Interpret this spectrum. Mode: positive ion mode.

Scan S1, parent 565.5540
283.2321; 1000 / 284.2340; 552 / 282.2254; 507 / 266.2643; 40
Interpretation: Best ion formula, uncertain: C36H71N2O2+. What was isolated is the M+2 isotope of that ion. Retention time: 25.5 min.

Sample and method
Organism: Homo sapiens
Acquired on: LTQ Orbitrap Velos
Study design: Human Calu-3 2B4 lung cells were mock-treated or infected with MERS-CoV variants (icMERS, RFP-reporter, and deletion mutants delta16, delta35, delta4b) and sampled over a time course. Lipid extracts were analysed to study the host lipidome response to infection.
Treatment: MERS-CoV delta35 mutant infection
Method: lipidomics, positive mode
Material: Calu-3 2B4 cells
Time: 7 hours
Study: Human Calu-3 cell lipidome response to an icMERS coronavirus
